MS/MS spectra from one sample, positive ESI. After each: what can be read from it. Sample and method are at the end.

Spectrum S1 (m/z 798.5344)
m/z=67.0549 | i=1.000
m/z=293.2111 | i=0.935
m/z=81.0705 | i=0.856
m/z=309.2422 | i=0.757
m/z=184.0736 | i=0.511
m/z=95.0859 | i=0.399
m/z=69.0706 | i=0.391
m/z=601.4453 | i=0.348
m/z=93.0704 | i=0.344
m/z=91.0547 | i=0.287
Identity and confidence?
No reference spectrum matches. No confident formula. Fragments with one fitting formula: 95.0859 C7H11+, 93.0704 C7H9+, 91.0547 C7H7+, 81.0705 C6H9+. Often a marker: 91.0547 (benzyl or tropylium); isomers are possible. Energy setting: 27.5.

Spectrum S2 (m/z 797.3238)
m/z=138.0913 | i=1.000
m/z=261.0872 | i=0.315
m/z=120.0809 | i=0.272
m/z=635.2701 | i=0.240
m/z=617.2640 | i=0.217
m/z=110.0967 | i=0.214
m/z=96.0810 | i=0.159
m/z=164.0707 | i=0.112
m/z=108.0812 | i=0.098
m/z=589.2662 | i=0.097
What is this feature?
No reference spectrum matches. No confident formula. Fragments with one fitting formula: 138.0913 C8H12NO+, 120.0809 C8H10N+, 110.0967 C7H12N+, 108.0812 C7H10N+, 96.0810 C6H10N+. Often a marker: 120.0809 (phenylalanine immonium); isomers are possible. Energy setting: 27.5.

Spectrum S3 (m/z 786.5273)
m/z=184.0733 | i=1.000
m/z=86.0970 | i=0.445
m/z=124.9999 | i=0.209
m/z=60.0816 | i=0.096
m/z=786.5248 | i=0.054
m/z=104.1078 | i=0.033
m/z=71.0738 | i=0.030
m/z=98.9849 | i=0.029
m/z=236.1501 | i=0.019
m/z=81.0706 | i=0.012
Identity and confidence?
Probably PC 34:4;O2, C42H76NO10P, as [M+H]+. Confidence 0.80. Energy setting: 27.5.
Assigned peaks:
m/z 786.5248 C42H77NO10P+ (precursor)
m/z 184.0733 C5H15NO4P+
m/z 124.9999 C2H6O4P+
m/z 86.0970 C5H12N+
m/z 60.0816 C3H10N+

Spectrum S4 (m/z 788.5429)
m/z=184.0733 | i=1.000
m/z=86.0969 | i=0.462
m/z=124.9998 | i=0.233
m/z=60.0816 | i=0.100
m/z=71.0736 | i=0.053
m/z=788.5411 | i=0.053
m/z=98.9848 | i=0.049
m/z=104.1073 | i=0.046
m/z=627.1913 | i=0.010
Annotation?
Probably PS 36:2, C42H78NO10P, as [M+H]+. Confidence 0.83. Energy setting: 27.5.
Assigned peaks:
m/z 788.5411 C42H79NO10P+ (precursor)
m/z 184.0733 C5H15NO4P+
m/z 124.9998 C2H6O4P+
m/z 104.1073 C5H14NO+
m/z 98.9848 H4O4P+
m/z 86.0969 C5H12N+
m/z 60.0816 C3H10N+

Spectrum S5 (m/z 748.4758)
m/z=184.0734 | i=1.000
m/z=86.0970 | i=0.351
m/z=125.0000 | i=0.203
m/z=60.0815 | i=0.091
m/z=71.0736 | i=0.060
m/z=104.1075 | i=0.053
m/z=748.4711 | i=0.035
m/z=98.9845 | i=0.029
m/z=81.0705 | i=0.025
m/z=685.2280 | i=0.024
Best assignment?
A weak lead: PC 30:3;O3, C38H70NO11P, [M+H]+. Confidence 0.61. Energy setting: 27.5.
Assigned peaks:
m/z 748.4711 C38H71NO11P+ (precursor)
m/z 184.0734 C5H15NO4P+
m/z 125.0000 C2H6O4P+
m/z 104.1075 C5H14NO+
m/z 86.0970 C5H12N+
m/z 60.0815 C3H10N+

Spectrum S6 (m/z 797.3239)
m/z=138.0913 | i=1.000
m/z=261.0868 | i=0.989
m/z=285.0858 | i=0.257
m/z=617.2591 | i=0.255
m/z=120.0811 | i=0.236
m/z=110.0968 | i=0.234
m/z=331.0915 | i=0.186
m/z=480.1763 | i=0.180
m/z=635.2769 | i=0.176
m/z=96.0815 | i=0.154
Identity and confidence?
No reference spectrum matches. No confident formula. Fragments with one fitting formula: 138.0913 C8H12NO+, 120.0811 C8H10N+, 110.0968 C7H12N+, 96.0815 C6H10N+. Often a marker: 120.0811 (phenylalanine immonium); isomers are possible. Energy setting: 27.5.

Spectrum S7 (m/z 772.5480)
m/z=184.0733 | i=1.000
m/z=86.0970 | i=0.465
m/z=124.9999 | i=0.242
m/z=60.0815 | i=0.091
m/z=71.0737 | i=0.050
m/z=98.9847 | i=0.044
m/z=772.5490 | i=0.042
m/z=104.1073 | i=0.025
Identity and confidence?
Probably PC 34:3;O, C42H78NO9P, as [M+H]+. Confidence 0.87. Energy setting: 27.5.
Assigned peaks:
m/z 772.5490 C42H79NO9P+ (precursor)
m/z 184.0733 C5H15NO4P+
m/z 124.9999 C2H6O4P+
m/z 98.9847 H4O4P+
m/z 86.0970 C5H12N+
m/z 60.0815 C3H10N+

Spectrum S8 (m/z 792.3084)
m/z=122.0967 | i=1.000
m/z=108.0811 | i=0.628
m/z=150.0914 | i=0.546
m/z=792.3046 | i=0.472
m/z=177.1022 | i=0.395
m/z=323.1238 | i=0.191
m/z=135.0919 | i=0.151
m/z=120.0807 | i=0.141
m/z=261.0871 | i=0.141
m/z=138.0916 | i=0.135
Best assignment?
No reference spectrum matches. No confident formula. Fragments with one fitting formula: 150.0914 C9H12NO+, 138.0916 C8H12NO+, 135.0919 C8H11N2+, 122.0967 C8H12N+, 120.0807 C8H10N+, 108.0811 C7H10N+. Energy setting: 27.5.

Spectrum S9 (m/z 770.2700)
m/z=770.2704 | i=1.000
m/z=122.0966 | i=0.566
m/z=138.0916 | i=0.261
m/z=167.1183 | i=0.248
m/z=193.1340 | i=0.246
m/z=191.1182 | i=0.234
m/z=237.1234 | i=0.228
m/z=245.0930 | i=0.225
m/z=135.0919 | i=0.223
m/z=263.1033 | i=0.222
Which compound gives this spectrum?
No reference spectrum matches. No confident formula. Fragments with one fitting formula: 167.1183 C9H15N2O+, 138.0916 C8H12NO+, 135.0919 C8H11N2+, 122.0966 C8H12N+. Energy setting: 27.5.

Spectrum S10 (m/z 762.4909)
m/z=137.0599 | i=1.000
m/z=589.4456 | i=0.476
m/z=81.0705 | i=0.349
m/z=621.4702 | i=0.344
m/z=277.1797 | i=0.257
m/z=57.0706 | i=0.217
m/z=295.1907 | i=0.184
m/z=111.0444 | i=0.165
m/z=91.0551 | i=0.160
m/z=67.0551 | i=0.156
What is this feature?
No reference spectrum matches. No confident formula. Fragments with one fitting formula: 111.0444 C6H7O2+, 81.0705 C6H9+. Energy setting: 27.5.

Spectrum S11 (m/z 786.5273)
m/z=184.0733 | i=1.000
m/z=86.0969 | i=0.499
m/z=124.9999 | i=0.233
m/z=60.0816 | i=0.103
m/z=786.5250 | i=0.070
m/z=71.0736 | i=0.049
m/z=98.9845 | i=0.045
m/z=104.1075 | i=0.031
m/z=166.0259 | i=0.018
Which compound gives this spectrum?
Probably PC 34:4;O2, C42H76NO10P, as [M+H]+. Confidence 0.80. Energy setting: 27.5.
Assigned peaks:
m/z 786.5250 C42H77NO10P+ (precursor)
m/z 184.0733 C5H15NO4P+
m/z 124.9999 C2H6O4P+
m/z 98.9845 H4O4P+
m/z 86.0969 C5H12N+
m/z 60.0816 C3H10N+

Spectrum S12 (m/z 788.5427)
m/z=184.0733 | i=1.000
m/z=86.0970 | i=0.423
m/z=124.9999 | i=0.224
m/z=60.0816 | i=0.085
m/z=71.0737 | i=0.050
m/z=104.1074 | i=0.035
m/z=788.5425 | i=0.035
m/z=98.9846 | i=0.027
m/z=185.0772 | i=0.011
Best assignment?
Probably PS 36:2, C42H78NO10P, as [M+H]+. Confidence 0.84. Energy setting: 27.5.
Assigned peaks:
m/z 788.5425 C42H79NO10P+ (precursor)
m/z 184.0733 C5H15NO4P+
m/z 124.9999 C2H6O4P+
m/z 86.0970 C5H12N+
m/z 60.0816 C3H10N+

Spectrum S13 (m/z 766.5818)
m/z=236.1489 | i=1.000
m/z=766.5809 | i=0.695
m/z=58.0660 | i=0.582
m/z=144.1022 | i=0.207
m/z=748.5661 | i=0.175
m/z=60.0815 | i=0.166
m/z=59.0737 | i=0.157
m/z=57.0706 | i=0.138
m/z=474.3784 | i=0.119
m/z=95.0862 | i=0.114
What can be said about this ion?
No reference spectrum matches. No confident formula. Fragments with one fitting formula: 144.1022 C7H14NO2+, 95.0862 C7H11+. Energy setting: 27.5.

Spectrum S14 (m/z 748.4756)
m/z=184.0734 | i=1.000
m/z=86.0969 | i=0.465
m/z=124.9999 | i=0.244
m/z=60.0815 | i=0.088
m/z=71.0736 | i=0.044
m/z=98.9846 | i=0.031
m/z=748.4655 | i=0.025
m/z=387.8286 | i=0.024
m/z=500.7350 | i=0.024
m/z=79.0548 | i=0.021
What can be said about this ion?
A weak lead: PC 30:3;O3, C38H70NO11P, [M+H]+. Confidence 0.61. Energy setting: 27.5.
Assigned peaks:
m/z 184.0734 C5H15NO4P+
m/z 124.9999 C2H6O4P+
m/z 86.0969 C5H12N+
m/z 60.0815 C3H10N+

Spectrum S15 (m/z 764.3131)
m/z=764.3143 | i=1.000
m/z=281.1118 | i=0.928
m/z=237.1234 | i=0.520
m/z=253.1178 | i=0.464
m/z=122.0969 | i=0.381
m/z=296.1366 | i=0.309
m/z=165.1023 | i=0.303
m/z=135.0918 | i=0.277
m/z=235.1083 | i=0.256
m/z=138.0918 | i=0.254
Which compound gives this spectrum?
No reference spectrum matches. No confident formula. Fragments with one fitting formula: 165.1023 C9H13N2O+, 138.0918 C8H12NO+, 135.0918 C8H11N2+, 122.0969 C8H12N+. Energy setting: 27.5.

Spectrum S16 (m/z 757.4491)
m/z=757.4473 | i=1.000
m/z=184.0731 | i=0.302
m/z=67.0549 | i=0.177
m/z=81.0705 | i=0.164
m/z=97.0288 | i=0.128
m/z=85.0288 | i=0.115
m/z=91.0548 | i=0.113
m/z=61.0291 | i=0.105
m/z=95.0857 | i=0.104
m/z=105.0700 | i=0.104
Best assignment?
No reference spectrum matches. No confident formula. Fragments with one fitting formula: 105.0700 C8H9+, 97.0288 C5H5O2+, 95.0857 C7H11+, 91.0548 C7H7+, 85.0288 C4H5O2+, 81.0705 C6H9+, 67.0549 C5H7+. Often a marker: 91.0548 (benzyl or tropylium); isomers are possible. Energy setting: 27.5.

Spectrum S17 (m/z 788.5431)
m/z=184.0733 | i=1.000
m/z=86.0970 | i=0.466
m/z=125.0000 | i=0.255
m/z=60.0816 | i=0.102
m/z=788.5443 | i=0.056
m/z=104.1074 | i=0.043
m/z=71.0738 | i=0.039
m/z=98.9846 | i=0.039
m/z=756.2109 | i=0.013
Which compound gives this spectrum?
Probably PS 36:2, C42H78NO10P, as [M+H]+. Confidence 0.83. Energy setting: 27.5.
Assigned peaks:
m/z 788.5443 C42H79NO10P+ (precursor)
m/z 184.0733 C5H15NO4P+
m/z 125.0000 C2H6O4P+
m/z 104.1074 C5H14NO+
m/z 86.0970 C5H12N+
m/z 60.0816 C3H10N+

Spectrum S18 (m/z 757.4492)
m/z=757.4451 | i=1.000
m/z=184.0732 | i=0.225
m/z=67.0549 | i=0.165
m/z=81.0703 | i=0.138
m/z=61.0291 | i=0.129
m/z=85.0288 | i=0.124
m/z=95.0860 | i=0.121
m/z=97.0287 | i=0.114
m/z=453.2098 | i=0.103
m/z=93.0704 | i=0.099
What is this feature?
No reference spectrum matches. No confident formula. Fragments with one fitting formula: 97.0287 C5H5O2+, 95.0860 C7H11+, 93.0704 C7H9+, 85.0288 C4H5O2+, 81.0703 C6H9+. Energy setting: 27.5.

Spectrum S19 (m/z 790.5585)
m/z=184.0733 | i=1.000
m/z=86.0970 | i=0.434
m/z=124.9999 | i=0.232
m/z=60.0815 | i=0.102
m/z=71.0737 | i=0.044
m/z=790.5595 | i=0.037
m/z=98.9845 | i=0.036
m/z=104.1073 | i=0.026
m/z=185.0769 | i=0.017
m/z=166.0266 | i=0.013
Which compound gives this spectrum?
A weak lead: PC 34:2;O2, C42H80NO10P, [M+H]+. Confidence 0.64. Energy setting: 27.5.
Assigned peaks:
m/z 790.5595 C42H81NO10P+ (precursor)
m/z 184.0733 C5H15NO4P+
m/z 124.9999 C2H6O4P+
m/z 86.0970 C5H12N+
m/z 60.0815 C3H10N+

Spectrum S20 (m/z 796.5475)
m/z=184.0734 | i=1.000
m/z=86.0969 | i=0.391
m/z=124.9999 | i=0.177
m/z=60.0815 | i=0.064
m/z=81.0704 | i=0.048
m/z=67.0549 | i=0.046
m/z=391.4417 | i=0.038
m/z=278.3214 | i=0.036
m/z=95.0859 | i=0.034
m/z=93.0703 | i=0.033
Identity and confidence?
Ion C44H79NO9P+, likely [M+H]+ of C44H78NO9P; structure open. Class: Glycerophospholipids. Confidence 0.80. Energy setting: 27.5.
Assigned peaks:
m/z 184.0734 C5H15NO4P+
m/z 124.9999 C2H6O4P+
m/z 86.0969 C5H12N+
m/z 81.0704 C6H9+
m/z 67.0549 C5H7+
m/z 60.0815 C3H10N+

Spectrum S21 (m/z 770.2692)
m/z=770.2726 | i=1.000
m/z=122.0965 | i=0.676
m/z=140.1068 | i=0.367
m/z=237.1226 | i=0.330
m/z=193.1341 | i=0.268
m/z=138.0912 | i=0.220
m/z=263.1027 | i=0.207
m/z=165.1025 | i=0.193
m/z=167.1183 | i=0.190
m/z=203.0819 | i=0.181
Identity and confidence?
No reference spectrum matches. No confident formula. Fragments with one fitting formula: 167.1183 C9H15N2O+, 165.1025 C9H13N2O+, 140.1068 C8H14NO+, 138.0912 C8H12NO+, 122.0965 C8H12N+. Energy setting: 27.5.

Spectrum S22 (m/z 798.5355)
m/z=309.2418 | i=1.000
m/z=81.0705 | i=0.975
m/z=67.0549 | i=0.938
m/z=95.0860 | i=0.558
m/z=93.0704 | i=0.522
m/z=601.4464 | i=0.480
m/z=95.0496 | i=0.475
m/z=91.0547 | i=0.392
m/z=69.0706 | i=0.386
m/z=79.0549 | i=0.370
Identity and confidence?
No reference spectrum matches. No confident formula. Fragments with one fitting formula: 95.0860 C7H11+, 95.0496 C6H7O+, 93.0704 C7H9+, 91.0547 C7H7+, 81.0705 C6H9+, 79.0549 C6H7+, 69.0706 C5H9+. Often a marker: 91.0547 (benzyl or tropylium); isomers are possible. Energy setting: 27.5.

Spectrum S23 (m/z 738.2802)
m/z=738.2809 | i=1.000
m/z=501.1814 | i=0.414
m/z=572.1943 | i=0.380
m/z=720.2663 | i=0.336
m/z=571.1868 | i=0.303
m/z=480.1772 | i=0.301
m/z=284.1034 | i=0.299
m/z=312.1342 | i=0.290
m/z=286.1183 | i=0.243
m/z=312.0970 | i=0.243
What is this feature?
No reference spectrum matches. No confident formula. Energy setting: 27.5.

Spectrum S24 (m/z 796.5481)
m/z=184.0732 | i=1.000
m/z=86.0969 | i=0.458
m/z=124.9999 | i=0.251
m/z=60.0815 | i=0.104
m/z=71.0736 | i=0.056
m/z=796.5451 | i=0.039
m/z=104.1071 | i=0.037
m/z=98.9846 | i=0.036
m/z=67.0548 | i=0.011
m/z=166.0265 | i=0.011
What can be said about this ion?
Ion C44H79NO9P+, likely [M+H]+ of C44H78NO9P; structure open. Confidence 0.81. Energy setting: 27.5.
Assigned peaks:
m/z 796.5451 C44H79NO9P+ (precursor)
m/z 184.0732 C5H15NO4P+
m/z 124.9999 C2H6O4P+
m/z 86.0969 C5H12N+
m/z 60.0815 C3H10N+

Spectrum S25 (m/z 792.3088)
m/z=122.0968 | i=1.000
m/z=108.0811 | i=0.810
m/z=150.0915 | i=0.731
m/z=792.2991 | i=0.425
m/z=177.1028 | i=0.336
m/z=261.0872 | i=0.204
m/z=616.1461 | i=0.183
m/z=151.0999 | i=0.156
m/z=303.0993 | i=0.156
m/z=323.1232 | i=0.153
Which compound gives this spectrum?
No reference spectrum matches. No confident formula. Fragments with one fitting formula: 150.0915 C9H12NO+, 122.0968 C8H12N+, 108.0811 C7H10N+. Energy setting: 27.5.

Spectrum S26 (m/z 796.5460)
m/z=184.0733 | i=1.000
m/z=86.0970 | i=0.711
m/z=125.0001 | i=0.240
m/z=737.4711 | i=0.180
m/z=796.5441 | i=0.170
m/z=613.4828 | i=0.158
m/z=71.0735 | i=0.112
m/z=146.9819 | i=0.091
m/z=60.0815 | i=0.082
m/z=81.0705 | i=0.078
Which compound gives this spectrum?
Ion C44H79NO9P+, likely [M+H]+ of C44H78NO9P; structure open. Class: Glycerophospholipids. Confidence 0.79. Energy setting: 27.5.
Assigned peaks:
m/z 796.5441 C44H79NO9P+ (precursor)
m/z 184.0733 C5H15NO4P+
m/z 125.0001 C2H6O4P+
m/z 86.0970 C5H12N+
m/z 81.0705 C6H9+
m/z 60.0815 C3H10N+

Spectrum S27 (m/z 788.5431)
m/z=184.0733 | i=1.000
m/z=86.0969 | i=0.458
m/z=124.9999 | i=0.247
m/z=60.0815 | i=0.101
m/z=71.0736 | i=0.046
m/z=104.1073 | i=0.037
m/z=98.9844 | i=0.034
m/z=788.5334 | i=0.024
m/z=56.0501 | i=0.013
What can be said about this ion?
Probably PS 36:2, C42H78NO10P, as [M+H]+. Confidence 0.83. Energy setting: 27.5.
Assigned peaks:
m/z 184.0733 C5H15NO4P+
m/z 124.9999 C2H6O4P+
m/z 86.0969 C5H12N+
m/z 60.0815 C3H10N+

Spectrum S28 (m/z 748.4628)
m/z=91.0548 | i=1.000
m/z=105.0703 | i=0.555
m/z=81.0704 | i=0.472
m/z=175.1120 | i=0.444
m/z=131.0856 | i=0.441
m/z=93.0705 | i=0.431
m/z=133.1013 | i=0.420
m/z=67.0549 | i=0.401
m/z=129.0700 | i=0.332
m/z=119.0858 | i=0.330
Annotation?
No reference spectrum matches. Candidate ion formulas, none certain: C41H66NO11+ (score 0.61, explains 83%). The first would be C41H65NO11 as [M+H]+. Under C41H66NO11+: fragment formulas: 175.1120 C12H15O+, 133.1013 C10H13+, 131.0856 C10H11+, 129.0700 C10H9+, 119.0858 C9H11+, 105.0703 C8H9+, 93.0705 C7H9+, 91.0548 C7H7+, 81.0704 C6H9+, 67.0549 C5H7+. Energy setting: 27.5.

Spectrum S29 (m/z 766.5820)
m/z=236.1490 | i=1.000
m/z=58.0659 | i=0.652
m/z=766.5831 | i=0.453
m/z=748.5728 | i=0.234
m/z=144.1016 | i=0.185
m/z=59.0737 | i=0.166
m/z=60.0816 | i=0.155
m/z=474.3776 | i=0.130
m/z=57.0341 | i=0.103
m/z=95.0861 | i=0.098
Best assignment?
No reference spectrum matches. No confident formula. Neutral losses: H2O to 748.5728. Fragments with one fitting formula: 95.0861 C7H11+, 57.0341 C3H5O+. Energy setting: 27.5.

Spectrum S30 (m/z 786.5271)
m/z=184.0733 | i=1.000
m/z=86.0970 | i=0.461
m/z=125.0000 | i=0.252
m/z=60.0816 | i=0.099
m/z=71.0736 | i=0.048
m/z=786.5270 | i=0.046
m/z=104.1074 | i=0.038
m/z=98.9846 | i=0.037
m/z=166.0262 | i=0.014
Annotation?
Probably PC 34:4;O2, C42H76NO10P, as [M+H]+. Confidence 0.80. Energy setting: 27.5.
Assigned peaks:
m/z 786.5270 C42H77NO10P+ (precursor)
m/z 184.0733 C5H15NO4P+
m/z 125.0000 C2H6O4P+
m/z 86.0970 C5H12N+
m/z 60.0816 C3H10N+

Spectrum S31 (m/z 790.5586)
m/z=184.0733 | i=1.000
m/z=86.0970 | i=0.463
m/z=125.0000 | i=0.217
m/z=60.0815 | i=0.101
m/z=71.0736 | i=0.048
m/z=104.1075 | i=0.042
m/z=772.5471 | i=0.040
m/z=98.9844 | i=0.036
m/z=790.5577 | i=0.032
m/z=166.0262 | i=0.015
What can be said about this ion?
A weak lead: PC 34:2;O2, C42H80NO10P, [M+H]+. Confidence 0.64. Energy setting: 27.5.
Assigned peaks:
m/z 790.5577 C42H81NO10P+ (precursor)
m/z 184.0733 C5H15NO4P+
m/z 125.0000 C2H6O4P+
m/z 104.1075 C5H14NO+
m/z 86.0970 C5H12N+
m/z 60.0815 C3H10N+

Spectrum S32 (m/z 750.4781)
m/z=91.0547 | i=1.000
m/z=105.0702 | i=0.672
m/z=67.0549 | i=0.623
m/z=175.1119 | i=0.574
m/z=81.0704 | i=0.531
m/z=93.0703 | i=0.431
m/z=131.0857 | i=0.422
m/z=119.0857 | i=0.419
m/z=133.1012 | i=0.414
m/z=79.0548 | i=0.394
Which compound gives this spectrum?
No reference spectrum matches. No confident formula. Fragments with one fitting formula: 133.1012 C10H13+, 131.0857 C10H11+, 119.0857 C9H11+, 105.0702 C8H9+, 93.0703 C7H9+, 91.0547 C7H7+, 81.0704 C6H9+, 79.0548 C6H7+. Often a marker: 91.0547 (benzyl or tropylium); isomers are possible. Energy setting: 27.5.

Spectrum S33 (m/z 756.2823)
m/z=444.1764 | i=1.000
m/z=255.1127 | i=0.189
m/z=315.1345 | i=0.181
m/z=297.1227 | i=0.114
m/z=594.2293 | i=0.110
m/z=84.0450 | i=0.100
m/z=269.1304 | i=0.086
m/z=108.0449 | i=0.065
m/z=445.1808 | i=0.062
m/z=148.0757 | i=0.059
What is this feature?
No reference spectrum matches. No confident formula. Neutral losses: C6H10O5 to 594.2293. Fragments with one fitting formula: 108.0449 C6H6NO+, 84.0450 C4H6NO+. Energy setting: 27.5.

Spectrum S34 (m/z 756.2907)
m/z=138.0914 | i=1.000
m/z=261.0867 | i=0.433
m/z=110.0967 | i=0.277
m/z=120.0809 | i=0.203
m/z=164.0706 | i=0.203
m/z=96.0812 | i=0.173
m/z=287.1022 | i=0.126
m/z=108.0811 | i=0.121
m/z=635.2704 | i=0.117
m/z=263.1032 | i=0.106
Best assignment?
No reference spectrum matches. No confident formula. Fragments with one fitting formula: 138.0914 C8H12NO+, 120.0809 C8H10N+, 110.0967 C7H12N+, 108.0811 C7H10N+, 96.0812 C6H10N+. Often a marker: 120.0809 (phenylalanine immonium); isomers are possible. Energy setting: 27.5.

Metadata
Species named by the depositors: Physcomitrium patens
Mass spectrometer: Q Exactive
Title: Reference metabolome of Physcomitrium patens, several tissues, redundant spectra removed
